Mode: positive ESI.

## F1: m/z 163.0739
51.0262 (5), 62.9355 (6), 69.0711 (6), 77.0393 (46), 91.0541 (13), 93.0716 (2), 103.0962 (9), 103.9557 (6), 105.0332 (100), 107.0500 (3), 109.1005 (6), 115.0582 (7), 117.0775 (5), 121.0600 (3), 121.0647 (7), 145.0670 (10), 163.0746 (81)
Formula candidates: C10H11O2+ (score 0.91, explains 49%). Assuming C10H11O2+: peaks explained: 121.0647 C8H9O+, 105.0332 C7H5O+, 91.0541 C7H7+, 77.0393 C6H5+. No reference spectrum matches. Elutes at 32 s.

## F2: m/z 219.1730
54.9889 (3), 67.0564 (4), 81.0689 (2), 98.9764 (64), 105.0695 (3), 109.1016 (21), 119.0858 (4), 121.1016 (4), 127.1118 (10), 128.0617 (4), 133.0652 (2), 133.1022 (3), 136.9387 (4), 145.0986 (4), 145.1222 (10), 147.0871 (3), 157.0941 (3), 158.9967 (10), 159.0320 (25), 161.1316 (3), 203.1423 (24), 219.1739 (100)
C15H23O+; most likely C15H22O as [M+H]+. No structure assigned. Elutes at 32 s.

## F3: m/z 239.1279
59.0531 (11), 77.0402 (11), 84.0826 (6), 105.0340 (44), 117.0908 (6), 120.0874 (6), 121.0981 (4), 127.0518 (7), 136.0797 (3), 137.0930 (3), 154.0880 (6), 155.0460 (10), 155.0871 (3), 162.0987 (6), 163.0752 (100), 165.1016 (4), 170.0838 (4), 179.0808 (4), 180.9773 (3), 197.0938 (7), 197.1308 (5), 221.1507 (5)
C13H19O4+; most likely C13H18O4 as [M+H]+. No structure assigned. A better scan would help confirm this. Elutes at 32 s.
Annotated peaks: m/z 163.0752 C10H11O2+ (C3H8O2 lost); m/z 117.0908 C6H13O2+; m/z 105.0340 C7H5O+
Candidates for C13H18O4 [M+H]+, with the chance of each: 0.30 1-(2-hydroxypropoxy)propan-2-yl benzoate, CC(O)COCC(C)OC(=O)c1ccccc1; 0.11 3-(3-hydroxypropoxy)propyl benzoate, O=C(OCCCOCCCO)c1ccccc1; 0.05 2-(2-hydroxypropoxy)propyl benzoate, CC(O)COC(C)COC(=O)c1ccccc1; 0.05 1-(1-hydroxypropan-2-yloxy)propan-2-yl benzoate, CC(CO)OCC(C)OC(=O)c1ccccc1; 0.03 2-(1-hydroxypropan-2-yloxy)propyl benzoate, CC(CO)OC(C)COC(=O)c1ccccc1; 0.46 not listed

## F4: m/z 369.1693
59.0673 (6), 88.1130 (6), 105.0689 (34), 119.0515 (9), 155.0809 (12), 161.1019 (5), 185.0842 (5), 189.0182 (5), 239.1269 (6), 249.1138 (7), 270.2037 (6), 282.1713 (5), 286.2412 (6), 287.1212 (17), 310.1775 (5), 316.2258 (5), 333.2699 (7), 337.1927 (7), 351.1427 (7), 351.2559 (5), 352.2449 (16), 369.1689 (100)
Ion formula probably C22H25O5+. Elutes at 33 s.

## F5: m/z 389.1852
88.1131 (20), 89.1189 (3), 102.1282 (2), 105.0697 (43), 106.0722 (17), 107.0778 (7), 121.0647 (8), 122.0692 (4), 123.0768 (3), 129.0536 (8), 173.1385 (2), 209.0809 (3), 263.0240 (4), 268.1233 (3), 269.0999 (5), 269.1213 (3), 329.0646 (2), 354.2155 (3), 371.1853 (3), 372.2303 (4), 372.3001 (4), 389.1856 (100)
Low-mass fragments fit 105.0697 C8H9+, 102.1282 C6H16N+, 88.1131 C5H14N+. No formula scored well. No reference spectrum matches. Elutes at 33 s.

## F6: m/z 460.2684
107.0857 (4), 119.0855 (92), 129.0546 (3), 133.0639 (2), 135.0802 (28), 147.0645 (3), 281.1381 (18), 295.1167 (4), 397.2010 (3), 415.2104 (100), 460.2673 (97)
Ion formula probably C26H38NO6+. Elutes at 33 s.
Annotated peaks: m/z 460.2673 C26H38NO6+ precursor; m/z 415.2104 C24H31O6+ (C2H7N lost); m/z 295.1167 C15H19O6+; m/z 281.1381 C15H21O5+; m/z 135.0802 C9H11O+; m/z 119.0855 C9H11+; m/z 107.0857 C8H11+

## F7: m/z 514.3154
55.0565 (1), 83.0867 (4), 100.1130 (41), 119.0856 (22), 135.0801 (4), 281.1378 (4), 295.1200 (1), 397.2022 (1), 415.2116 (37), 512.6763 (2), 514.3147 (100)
Low-mass fragments fit 119.0856 C9H11+, 100.1130 C6H14N+, 83.0867 C6H11+. Formula candidates: C30H44NO6+ (score 0.49, explains 92%). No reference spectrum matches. Elutes at 33 s.

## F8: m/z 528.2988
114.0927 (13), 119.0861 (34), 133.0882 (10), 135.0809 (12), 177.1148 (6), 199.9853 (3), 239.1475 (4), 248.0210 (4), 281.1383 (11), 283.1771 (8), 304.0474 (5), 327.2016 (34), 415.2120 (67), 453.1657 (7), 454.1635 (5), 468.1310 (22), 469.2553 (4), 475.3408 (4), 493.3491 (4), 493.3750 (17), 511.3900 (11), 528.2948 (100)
Low-mass fragments fit 119.0861 C9H11+, 114.0927 C6H12NO+. No formula scored well. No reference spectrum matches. Elutes at 35 s.

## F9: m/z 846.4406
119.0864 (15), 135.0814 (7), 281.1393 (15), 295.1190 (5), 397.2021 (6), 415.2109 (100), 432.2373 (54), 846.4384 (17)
Low-mass fragments fit 135.0814 C9H11O+, 119.0864 C9H11+. No formula scored well. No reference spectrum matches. Elutes at 36 s.

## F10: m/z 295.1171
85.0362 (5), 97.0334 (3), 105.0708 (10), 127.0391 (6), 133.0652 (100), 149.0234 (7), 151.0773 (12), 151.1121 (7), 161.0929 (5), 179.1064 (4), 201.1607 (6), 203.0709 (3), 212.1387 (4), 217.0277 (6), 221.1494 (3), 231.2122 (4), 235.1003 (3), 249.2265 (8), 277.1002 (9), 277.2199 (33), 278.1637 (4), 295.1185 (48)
Ion formula C15H19O6+; adduct and structure open. A better scan would help confirm this. Elutes at 37 s.
Annotated peaks: m/z 295.1185 C15H19O6+ precursor; m/z 151.1121 C10H15O+; m/z 149.0234 C8H5O3+; m/z 133.0652 C9H9O+; m/z 127.0391 C6H7O3+; m/z 105.0708 C8H9+

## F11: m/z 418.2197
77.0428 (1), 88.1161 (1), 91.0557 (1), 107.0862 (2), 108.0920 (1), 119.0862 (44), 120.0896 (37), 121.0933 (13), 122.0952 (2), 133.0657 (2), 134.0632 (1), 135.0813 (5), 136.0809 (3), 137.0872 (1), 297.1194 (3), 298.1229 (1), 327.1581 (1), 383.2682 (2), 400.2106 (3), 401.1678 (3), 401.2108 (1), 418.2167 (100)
Low-mass fragments fit 135.0813 C9H11O+, 119.0862 C9H11+. No formula scored well. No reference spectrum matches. Elutes at 38 s.

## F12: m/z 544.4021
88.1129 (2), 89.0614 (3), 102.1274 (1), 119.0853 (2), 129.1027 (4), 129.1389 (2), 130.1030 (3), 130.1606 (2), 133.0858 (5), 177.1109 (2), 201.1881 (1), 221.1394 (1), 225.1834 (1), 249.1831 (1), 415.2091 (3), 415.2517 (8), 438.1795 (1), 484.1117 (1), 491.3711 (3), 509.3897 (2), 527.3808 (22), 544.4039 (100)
Ion formula probably C26H58NO10+. This spectrum alone may not be enough to confirm it. Elutes at 44 s.
Annotated peaks: m/z 544.4039 C26H58NO10+ precursor; m/z 527.3808 C26H55O10+ (NH3 lost); m/z 415.2517 C18H39O10+; m/z 221.1394 C10H21O5+; m/z 133.0858 C6H13O3+; m/z 119.0853 C9H11+

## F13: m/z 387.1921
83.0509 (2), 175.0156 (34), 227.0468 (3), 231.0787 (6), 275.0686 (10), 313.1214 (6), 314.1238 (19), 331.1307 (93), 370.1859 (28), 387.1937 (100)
Ion formula probably C21H27N2O5+. A better scan would help confirm this. Elutes at 45 s.
Annotated peaks: m/z 387.1937 C21H27N2O5+ precursor; m/z 331.1307 C17H19N2O5+ (C4H8 lost); m/z 275.0686 C13H11N2O5+

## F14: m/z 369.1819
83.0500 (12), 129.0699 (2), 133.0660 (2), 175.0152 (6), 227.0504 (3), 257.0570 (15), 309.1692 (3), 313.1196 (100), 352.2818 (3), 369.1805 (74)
Ion formula probably C21H25N2O4+. Elutes at 48 s.
Annotated peaks: m/z 369.1805 C21H25N2O4+ precursor; m/z 313.1196 C17H17N2O4+ (C4H8 lost); m/z 257.0570 C13H9N2O4+; m/z 83.0500 C5H7O+

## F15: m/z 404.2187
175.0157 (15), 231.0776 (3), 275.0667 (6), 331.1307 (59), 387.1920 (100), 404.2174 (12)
Likely metal adduct ion. Elutes at 48 s.

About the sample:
Species: Homo sapiens
Run details: material: plasma; clinical group: healthy control; method: reversed-phase LC-MS, positive mode, QTOF; treatment: rest
Title: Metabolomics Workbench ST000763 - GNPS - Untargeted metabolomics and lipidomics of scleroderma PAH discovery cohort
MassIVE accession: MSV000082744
